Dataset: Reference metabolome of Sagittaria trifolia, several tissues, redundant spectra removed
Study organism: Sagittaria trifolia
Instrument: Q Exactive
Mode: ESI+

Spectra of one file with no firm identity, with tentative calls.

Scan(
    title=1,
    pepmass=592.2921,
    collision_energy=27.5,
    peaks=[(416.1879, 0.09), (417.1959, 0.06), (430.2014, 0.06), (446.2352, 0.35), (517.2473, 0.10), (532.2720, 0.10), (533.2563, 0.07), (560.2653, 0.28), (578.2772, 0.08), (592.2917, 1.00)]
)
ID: Precursor loses CH4O to 560.2653, C2H4O2 to 532.2720, C6H10O4 to 446.2352.

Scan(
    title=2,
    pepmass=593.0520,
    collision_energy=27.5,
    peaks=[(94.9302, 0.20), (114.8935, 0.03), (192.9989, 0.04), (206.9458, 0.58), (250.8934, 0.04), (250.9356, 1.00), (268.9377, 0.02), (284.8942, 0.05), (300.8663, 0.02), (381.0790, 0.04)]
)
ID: Likely inorganic or metal-containing ion. Estimated probability 0.80.

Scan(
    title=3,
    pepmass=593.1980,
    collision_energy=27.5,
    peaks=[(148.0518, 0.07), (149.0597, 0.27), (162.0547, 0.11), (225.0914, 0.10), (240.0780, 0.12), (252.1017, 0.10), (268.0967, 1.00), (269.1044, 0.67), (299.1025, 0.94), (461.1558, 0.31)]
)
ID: Formula candidates: C27H33N2O13+ 0.59. Assuming C27H33N2O13+: main product ions: 461.1558 C22H25N2O9+, 299.1025 C16H15N2O4+, 268.0967 C16H14NO3+, 252.1017 C16H14NO2+, 225.0914 C15H13O2+, 162.0547 C9H8NO2+, 149.0597 C9H9O2+. Precursor loses C5H8O4 to 461.1558.

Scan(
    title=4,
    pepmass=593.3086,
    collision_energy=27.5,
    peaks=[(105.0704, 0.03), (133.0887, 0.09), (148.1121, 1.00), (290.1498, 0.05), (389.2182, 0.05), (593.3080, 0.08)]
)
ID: Best ion formula, uncertain: C31H41N6O6+. Estimated probability 0.74.
Peak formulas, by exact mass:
148.1121 = C10H14N+
290.1498 = C15H20N3O3+
389.2182 = C20H29N4O4+
593.3080 = precursor

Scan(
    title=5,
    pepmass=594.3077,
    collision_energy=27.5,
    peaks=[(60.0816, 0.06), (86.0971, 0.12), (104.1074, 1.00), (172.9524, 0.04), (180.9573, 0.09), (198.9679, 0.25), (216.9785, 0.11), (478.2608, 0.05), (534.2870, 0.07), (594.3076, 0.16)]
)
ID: Formula candidates: C29H49NNaO8S+ 0.28. Small ions: 104.1074 C5H14NO+, 86.0971 C5H12N+. Commonly read as 104.1074 (choline), though other structures fit.

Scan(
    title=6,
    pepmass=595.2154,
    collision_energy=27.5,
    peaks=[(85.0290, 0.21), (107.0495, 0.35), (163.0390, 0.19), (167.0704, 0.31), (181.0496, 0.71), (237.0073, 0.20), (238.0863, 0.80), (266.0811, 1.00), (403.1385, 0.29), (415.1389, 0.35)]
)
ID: Formula candidates: C27H35N2O13+ 0.10. Small ions: 107.0495 C7H7O+, 85.0290 C4H5O2+.

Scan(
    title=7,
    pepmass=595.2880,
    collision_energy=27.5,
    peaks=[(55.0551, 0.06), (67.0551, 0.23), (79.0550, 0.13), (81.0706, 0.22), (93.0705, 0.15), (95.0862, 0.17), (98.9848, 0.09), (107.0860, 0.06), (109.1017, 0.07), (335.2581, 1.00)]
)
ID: Tentatively the lipid LPI 18:3 (C27H47O12P, [M+H]+). Estimated probability 0.64.
Peak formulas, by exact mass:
55.0551 = C4H7+
67.0551 = C5H7+
79.0550 = C6H7+
81.0706 = C6H9+
93.0705 = C7H9+
95.0862 = C7H11+
98.9848 = H4O4P+
107.0860 = C8H11+
109.1017 = C8H13+
335.2581 = C21H35O3+

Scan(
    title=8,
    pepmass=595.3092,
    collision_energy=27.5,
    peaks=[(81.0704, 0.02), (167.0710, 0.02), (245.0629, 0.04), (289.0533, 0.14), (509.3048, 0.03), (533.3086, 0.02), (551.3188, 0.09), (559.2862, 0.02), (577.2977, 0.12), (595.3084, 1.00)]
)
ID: Precursor loses CO2 to 551.3188. Small ions: 167.0710 C9H11O3+, 81.0704 C6H9+.

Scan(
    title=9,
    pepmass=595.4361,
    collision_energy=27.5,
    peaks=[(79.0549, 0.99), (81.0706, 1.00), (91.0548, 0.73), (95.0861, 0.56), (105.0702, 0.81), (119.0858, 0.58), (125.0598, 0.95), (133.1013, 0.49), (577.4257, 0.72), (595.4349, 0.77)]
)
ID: Precursor loses H2O to 577.4257. Small ions: 133.1013 C10H13+, 125.0598 C7H9O2+, 119.0858 C9H11+, 105.0702 C8H9+, 95.0861 C7H11+, 91.0548 C7H7+. Commonly read as 91.0548 (benzyl or tropylium), though other structures fit.

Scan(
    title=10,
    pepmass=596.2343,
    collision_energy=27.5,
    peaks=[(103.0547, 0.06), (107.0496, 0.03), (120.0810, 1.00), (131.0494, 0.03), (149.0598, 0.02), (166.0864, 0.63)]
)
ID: Best ion formula, uncertain: C28H38NO13+. Estimated probability 0.51.
Peak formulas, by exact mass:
103.0547 = C8H7+
120.0810 = C8H10N+
166.0864 = C9H12NO2+

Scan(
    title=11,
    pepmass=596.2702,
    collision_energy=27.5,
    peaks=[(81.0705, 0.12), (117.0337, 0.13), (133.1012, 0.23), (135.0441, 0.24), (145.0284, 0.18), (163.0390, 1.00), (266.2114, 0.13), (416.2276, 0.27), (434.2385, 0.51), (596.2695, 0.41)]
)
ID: Best ion formula, uncertain: C29H42NO12+. Estimated probability 0.61.
Peak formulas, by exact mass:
81.0705 = C6H9+
117.0337 = C8H5O+
133.1012 = C10H13+
135.0441 = C8H7O2+
145.0284 = C9H5O2+
163.0390 = C9H7O3+
266.2114 = C16H28NO2+
416.2276 = C20H34NO8+
434.2385 = C20H36NO9+
596.2695 = precursor

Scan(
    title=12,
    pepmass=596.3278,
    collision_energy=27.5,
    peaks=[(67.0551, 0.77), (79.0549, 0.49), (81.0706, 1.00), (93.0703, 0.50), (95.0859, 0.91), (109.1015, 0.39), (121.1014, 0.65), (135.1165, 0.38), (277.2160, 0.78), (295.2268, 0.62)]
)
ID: C27H50NO13+; most likely C27H46O13 as [M+NH4]+. No structure assigned. Estimated probability 0.77.
Peak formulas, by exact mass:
67.0551 = C5H7+
79.0549 = C6H7+
81.0706 = C6H9+
93.0703 = C7H9+
95.0859 = C7H11+
109.1015 = C8H13+
121.1014 = C9H13+
135.1165 = C10H15+
277.2160 = C18H29O2+
295.2268 = C18H31O3+

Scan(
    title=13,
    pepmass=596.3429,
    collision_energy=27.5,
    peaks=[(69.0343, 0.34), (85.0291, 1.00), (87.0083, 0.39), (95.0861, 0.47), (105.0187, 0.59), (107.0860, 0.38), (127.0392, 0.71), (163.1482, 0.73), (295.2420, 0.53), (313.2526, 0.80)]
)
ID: Best ion formula, uncertain: C31H50NO10+. Estimated probability 0.87.
Peak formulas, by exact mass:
69.0343 = C4H5O+
85.0291 = C4H5O2+
87.0083 = C3H3O3+
95.0861 = C7H11+
105.0187 = C3H5O4+
107.0860 = C8H11+
127.0392 = C6H7O3+
163.1482 = C12H19+
295.2420 = C22H31+
313.2526 = C22H33O+

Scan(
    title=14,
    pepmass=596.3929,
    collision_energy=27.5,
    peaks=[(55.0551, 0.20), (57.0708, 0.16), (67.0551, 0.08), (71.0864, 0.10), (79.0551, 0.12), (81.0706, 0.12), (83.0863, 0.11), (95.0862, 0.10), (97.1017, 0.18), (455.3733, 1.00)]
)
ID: Formula candidates: C29H59NO9P+ 0.28. Precursor loses C2H8NO4P to 455.3733. Small ions: 97.1017 C7H13+, 95.0862 C7H11+.

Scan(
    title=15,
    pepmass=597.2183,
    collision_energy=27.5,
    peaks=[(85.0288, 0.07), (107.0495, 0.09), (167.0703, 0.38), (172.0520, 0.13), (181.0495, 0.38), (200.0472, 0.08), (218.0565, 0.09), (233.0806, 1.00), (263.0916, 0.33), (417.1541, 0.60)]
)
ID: Tentatively COc1cc(C(=O)C2COC(c3cc(OC)c(OC4OC(CO)C(O)C(O)C4O)c(OC)c3)C2CO)cc(OC)c1O or a related isomer (C28H36O14, [M+H]+). Estimated probability 0.51.
Peak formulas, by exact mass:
85.0288 = C4H5O2+
107.0495 = C7H7O+
167.0703 = C9H11O3+
172.0520 = C11H8O2+•
181.0495 = C9H9O4+
233.0806 = C13H13O4+
263.0916 = C14H15O5+
417.1541 = C22H25O8+
